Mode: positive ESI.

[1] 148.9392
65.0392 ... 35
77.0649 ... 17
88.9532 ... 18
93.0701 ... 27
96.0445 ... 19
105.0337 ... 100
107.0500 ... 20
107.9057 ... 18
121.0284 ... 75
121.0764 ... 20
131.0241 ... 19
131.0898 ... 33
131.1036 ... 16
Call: Unassigned. Observed at 0.2 min.

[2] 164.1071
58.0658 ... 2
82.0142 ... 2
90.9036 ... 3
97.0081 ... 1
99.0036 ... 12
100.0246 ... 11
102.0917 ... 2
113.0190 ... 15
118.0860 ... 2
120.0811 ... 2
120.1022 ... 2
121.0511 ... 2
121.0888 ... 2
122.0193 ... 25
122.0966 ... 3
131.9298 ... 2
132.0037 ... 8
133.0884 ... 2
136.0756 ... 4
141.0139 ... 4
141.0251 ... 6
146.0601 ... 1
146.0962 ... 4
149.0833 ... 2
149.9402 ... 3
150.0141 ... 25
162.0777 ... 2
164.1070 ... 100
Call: C10H14NO+; most likely C10H13NO as [M+H]+. No structure assigned. Observed at 0.3 min.

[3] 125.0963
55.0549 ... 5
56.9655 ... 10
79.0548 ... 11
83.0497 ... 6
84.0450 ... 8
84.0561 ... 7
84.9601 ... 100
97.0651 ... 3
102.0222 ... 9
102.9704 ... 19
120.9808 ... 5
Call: C8H13O+; most likely C8H12O as [M+H]+. No structure assigned. Some main peaks are unassigned, so the spectrum may be mixed. Observed at 0.2 min.

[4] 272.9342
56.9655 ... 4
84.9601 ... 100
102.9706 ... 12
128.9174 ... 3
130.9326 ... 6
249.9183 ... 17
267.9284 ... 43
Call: Reads as inorganic or metal-containing ion. Confidence 0.80. Observed at 0.3 min.

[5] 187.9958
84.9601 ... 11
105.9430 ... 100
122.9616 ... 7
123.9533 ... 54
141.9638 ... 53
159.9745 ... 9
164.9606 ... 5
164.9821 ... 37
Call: Reads as inorganic or metal-containing ion. Confidence 0.80. Observed at 0.3 min.

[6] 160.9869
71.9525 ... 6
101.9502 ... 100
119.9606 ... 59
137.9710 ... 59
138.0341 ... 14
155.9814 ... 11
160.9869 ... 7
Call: Reads as inorganic or metal-containing ion. Confidence 0.80. Observed at 0.3 min.

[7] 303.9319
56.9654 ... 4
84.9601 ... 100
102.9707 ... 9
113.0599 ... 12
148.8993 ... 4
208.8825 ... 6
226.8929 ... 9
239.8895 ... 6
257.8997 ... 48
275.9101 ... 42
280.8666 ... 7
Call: Reads as inorganic or metal-containing ion. Confidence 0.65. Observed at 0.3 min.

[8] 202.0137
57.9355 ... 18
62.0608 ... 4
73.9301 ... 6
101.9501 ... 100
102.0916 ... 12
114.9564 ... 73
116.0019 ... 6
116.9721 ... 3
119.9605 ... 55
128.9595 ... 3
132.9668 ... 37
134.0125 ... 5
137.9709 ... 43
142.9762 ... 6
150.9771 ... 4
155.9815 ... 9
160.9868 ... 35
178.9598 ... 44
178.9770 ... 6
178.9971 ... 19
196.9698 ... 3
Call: Reads as inorganic or metal-containing ion. Confidence 0.80. Observed at 0.3 min.

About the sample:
Instrument: Q Exactive Plus
This injection: method: C18 reverse phase, positive mode, Q Exactive Plus; state: CA; material: backyard soil; setting: city: Ladera Ranch; extract: methanol/dichloromethane/ethyl acetate/acetonitrile 1:1:1:1
Dataset: Universtiy of Oklahoma USA soils 2019
